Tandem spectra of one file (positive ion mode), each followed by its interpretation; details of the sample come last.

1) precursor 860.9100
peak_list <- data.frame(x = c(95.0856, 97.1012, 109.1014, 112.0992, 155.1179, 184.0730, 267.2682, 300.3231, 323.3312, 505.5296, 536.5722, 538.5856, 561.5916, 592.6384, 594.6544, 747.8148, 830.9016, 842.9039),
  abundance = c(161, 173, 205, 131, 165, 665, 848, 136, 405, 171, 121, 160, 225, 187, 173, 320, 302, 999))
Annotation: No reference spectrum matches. Formula: undetermined. Mass differences fit H2O to 842.9039, CH2O to 830.9016. Small ions: 109.1014 C8H13+, 97.1012 C7H13+, 95.0856 C7H11+. Eluted at 73.2 min.

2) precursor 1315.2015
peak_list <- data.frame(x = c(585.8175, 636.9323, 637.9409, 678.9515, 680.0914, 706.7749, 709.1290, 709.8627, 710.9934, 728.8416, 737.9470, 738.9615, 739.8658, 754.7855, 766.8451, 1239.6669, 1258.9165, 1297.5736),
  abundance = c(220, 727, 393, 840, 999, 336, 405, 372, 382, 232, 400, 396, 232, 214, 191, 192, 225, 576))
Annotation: Ion formula probably C90H156NO4+. This ion alone may not settle the call. Much of the strong signal is not assigned to this ion. Eluted at 72.7 min.

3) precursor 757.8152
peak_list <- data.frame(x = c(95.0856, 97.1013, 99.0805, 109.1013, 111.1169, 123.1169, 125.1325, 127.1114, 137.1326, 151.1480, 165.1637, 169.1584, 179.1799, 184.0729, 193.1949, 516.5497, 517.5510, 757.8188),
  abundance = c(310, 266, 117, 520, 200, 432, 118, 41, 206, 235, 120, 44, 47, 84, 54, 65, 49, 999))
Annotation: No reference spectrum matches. Ranked ion formulas (unconfirmed): C53H105O+ (86% of fragment height). Top candidate: [M+H]+ of C53H104O. If C53H105O+: fragments: 193.1949 C14H25+, 179.1799 C13H23+, 169.1584 C11H21O+, 165.1637 C12H21+, 151.1480 C11H19+, 137.1326 C10H17+, 127.1114 C8H15O+, 125.1325 C9H17+, 123.1169 C9H15+, 111.1169 C8H15+, 109.1013 C8H13+, 99.0805 C6H11O+, 97.1013 C7H13+, 95.0856 C7H11+. Eluted at 73.1 min.

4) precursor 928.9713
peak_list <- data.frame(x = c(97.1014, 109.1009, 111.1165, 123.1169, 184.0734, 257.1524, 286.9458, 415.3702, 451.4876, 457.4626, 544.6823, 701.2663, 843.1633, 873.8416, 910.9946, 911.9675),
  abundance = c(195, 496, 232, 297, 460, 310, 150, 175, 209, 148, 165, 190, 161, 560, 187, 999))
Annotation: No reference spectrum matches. Formula: undetermined. Small ions: 123.1169 C9H15+, 111.1165 C8H15+, 109.1009 C8H13+, 97.1014 C7H13+. Eluted at 73.5 min.

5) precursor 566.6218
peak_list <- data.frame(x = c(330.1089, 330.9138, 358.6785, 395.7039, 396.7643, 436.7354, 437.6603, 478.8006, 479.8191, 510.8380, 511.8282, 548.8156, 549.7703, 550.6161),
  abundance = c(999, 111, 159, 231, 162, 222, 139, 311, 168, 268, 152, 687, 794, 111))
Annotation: Likely inorganic or metal-containing ion. Eluted at 73.4 min.

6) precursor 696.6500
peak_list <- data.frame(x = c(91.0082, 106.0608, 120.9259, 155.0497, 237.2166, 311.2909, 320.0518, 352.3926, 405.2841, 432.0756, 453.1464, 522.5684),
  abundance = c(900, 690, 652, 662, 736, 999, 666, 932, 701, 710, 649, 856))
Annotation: Ion formula probably C43H86NO5+. Eluted at 73.6 min.

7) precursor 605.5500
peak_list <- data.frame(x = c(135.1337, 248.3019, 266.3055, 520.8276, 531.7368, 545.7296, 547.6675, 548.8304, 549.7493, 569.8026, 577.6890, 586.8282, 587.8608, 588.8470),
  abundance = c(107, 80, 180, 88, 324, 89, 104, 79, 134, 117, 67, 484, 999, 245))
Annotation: Likely inorganic or metal-containing ion. Eluted at 73.0 min.

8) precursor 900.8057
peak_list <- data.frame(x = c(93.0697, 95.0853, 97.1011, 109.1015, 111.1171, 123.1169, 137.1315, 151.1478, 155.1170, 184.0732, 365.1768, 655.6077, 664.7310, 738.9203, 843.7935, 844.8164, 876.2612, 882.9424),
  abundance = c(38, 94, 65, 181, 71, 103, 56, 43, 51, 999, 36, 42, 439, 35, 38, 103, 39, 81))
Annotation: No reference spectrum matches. Formula: undetermined. Small ions: 123.1169 C9H15+, 111.1171 C8H15+, 109.1015 C8H13+, 97.1011 C7H13+, 95.0853 C7H11+. Eluted at 73.5 min.

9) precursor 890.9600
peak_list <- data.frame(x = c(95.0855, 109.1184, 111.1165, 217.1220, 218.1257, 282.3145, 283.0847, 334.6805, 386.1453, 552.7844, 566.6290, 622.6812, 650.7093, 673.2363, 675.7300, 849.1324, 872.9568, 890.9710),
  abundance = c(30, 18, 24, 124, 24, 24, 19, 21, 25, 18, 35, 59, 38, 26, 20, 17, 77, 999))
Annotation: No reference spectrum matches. Formula: undetermined. Small ions: 111.1165 C8H15+, 95.0855 C7H11+. Eluted at 73.1 min.

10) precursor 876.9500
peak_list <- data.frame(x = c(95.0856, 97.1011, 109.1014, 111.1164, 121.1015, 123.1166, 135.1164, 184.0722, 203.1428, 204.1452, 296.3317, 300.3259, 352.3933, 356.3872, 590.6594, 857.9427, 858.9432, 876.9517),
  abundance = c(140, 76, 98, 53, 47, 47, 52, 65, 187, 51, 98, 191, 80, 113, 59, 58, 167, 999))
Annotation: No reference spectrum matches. Formula: undetermined. Mass differences fit H2O to 858.9432. Small ions: 135.1164 C10H15+, 123.1166 C9H15+, 121.1015 C9H13+, 111.1164 C8H15+, 109.1014 C8H13+, 97.1011 C7H13+, 95.0856 C7H11+. Eluted at 73.1 min.

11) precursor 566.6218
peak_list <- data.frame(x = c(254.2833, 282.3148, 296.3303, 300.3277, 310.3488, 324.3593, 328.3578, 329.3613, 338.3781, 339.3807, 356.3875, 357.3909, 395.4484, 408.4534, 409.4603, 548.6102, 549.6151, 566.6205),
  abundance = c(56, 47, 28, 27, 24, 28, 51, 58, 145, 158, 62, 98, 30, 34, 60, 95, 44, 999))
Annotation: Ion formula probably C38H80NO+. Eluted at 73.4 min.

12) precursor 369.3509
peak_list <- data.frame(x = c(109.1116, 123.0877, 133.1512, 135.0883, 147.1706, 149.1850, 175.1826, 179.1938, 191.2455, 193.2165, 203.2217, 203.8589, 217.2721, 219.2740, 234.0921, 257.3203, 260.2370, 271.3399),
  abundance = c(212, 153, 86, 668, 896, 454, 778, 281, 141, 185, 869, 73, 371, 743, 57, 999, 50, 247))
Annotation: Composition C27H45+; not identified further. A better scan would help confirm this. Much of the strong signal is not assigned to this ion. Eluted at 72.8 min.

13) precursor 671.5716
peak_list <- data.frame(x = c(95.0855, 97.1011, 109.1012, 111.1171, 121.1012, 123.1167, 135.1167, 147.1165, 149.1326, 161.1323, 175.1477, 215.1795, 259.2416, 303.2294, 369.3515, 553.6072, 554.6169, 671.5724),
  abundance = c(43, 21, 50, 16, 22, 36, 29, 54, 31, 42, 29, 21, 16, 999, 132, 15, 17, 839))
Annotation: Tentatively the lipid CE 18:2 (C45H76O2, [M+Na]+). Eluted at 72.8 min.
Fragment ions: 95.0855 = C7H11+ | 109.1012 = C8H13+ | 147.1165 = C11H15+ | 161.1323 = C12H17+ | 303.2294 = C18H32NaO2+ | 671.5724 = C45H76NaO2+ precursor

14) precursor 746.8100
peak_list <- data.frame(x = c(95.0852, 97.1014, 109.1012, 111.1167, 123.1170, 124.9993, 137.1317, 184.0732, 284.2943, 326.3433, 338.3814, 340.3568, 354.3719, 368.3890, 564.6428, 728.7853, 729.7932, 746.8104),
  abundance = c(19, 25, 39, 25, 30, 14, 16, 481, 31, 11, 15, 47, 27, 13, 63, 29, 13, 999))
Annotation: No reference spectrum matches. Formula: undetermined. Small ions: 123.1170 C9H15+, 111.1167 C8H15+, 109.1012 C8H13+, 97.1014 C7H13+. Eluted at 72.9 min.

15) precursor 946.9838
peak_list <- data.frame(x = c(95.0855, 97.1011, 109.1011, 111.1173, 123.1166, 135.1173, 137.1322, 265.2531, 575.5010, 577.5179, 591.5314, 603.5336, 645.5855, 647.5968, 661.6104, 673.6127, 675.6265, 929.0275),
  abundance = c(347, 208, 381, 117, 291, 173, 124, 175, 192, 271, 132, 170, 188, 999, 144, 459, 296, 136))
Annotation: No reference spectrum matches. Formula: undetermined. Small ions: 137.1322 C10H17+, 135.1173 C10H15+, 123.1166 C9H15+, 111.1173 C8H15+, 109.1011 C8H13+, 97.1011 C7H13+, 95.0855 C7H11+. Eluted at 73.2 min.

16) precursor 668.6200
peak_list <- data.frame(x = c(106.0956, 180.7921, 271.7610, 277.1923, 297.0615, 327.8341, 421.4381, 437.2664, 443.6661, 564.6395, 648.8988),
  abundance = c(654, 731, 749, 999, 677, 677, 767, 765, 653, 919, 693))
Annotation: Ion formula probably C41H82NO5+. A better scan would help confirm this. Eluted at 72.7 min.

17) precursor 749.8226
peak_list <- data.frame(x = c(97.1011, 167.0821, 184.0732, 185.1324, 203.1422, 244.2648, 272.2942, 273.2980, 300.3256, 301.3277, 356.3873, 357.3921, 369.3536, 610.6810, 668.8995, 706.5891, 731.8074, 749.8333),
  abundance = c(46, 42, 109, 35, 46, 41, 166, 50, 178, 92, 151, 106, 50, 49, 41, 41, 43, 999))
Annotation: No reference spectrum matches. Ranked ion formulas (unconfirmed): C50H105N2O+ (49% of fragment height). Small ions: 97.1011 C7H13+. Eluted at 72.7 min.

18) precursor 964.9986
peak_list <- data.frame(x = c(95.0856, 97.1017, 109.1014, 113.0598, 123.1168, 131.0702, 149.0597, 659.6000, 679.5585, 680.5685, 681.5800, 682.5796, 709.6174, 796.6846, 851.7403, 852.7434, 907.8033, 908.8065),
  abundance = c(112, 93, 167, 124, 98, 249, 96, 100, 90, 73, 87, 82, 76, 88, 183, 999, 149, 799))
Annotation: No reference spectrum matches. Formula: undetermined. Small ions: 123.1168 C9H15+, 109.1014 C8H13+, 97.1017 C7H13+, 95.0856 C7H11+. Eluted at 73.0 min.

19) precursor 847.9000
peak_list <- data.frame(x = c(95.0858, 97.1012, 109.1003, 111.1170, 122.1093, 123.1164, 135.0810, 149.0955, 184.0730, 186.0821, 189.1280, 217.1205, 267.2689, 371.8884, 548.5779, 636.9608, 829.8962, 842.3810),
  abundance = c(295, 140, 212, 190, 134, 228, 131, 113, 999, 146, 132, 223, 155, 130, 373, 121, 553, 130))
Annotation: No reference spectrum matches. Formula: undetermined. Small ions: 135.0810 C9H11O+, 123.1164 C9H15+, 111.1170 C8H15+, 97.1012 C7H13+, 95.0858 C7H11+. Eluted at 72.9 min.

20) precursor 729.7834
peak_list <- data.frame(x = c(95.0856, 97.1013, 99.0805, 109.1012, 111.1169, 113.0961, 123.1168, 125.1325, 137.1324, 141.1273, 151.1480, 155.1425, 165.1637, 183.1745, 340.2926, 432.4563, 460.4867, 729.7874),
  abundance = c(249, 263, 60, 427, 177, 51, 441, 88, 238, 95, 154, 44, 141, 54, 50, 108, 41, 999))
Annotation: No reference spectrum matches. Ranked ion formulas (unconfirmed): C51H101O+ (86% of fragment height). Top candidate: [M+H]+ of C51H100O. If C51H101O+: peaks explained: 183.1745 C12H23O+, 165.1637 C12H21+, 155.1425 C10H19O+, 151.1480 C11H19+, 141.1273 C9H17O+, 137.1324 C10H17+, 125.1325 C9H17+, 123.1168 C9H15+, 113.0961 C7H13O+, 111.1169 C8H15+, 109.1012 C8H13+, 99.0805 C6H11O+, 97.1013 C7H13+, 95.0856 C7H11+. Eluted at 72.9 min.

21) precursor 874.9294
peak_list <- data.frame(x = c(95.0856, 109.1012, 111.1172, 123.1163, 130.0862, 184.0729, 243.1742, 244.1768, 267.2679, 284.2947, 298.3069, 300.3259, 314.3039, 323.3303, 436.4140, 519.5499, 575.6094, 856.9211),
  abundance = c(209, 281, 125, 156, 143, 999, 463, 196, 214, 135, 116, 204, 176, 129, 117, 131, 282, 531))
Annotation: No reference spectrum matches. Formula: undetermined. Mass differences fit H2O to 856.9211. Small ions: 123.1163 C9H15+, 111.1172 C8H15+, 109.1012 C8H13+, 95.0856 C7H11+. Eluted at 73.1 min.

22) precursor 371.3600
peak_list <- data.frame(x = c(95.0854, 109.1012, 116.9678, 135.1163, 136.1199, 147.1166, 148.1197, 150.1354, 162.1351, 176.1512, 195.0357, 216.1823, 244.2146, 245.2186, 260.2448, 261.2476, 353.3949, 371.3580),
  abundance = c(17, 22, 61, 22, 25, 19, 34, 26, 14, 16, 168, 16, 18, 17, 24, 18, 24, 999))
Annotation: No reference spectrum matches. Formula: undetermined. Small ions: 147.1166 C11H15+, 135.1163 C10H15+, 109.1012 C8H13+, 95.0854 C7H11+. Eluted at 72.7 min.

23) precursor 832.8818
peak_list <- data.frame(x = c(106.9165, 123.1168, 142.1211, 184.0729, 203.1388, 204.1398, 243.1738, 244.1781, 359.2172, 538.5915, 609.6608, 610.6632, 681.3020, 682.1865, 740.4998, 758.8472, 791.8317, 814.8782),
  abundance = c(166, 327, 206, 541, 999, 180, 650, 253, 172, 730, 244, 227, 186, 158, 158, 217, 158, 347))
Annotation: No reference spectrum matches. Formula: undetermined. Small ions: 123.1168 C9H15+. Eluted at 72.7 min.

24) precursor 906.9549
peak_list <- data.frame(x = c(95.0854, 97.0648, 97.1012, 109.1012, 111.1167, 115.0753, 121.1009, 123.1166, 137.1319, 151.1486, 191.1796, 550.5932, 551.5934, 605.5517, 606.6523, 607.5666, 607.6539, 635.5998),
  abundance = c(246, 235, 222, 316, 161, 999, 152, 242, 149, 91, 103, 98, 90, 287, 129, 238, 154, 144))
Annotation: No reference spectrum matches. Formula: undetermined. Small ions: 151.1486 C11H19+, 137.1319 C10H17+, 123.1166 C9H15+, 121.1009 C9H13+, 111.1167 C8H15+, 109.1012 C8H13+, 97.1012 C7H13+, 95.0854 C7H11+. Eluted at 73.0 min.

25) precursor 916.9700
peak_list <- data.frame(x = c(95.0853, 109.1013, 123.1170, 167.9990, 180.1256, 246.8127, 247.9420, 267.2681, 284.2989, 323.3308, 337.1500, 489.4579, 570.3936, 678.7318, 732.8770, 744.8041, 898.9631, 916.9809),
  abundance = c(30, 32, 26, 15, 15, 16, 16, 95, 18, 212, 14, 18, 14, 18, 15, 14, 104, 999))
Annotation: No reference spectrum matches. Formula: undetermined. Mass differences fit H2O to 898.9631. Small ions: 123.1170 C9H15+, 109.1013 C8H13+, 95.0853 C7H11+. Eluted at 73.2 min.

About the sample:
Species: Homo sapiens
Mass spectrometer: LTQ Orbitrap Velos
Material: primary human airway epithelial cells
Method: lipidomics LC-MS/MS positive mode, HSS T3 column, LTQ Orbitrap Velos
Time: 24 h
Treatment: icMERS-CoV infection
Dataset: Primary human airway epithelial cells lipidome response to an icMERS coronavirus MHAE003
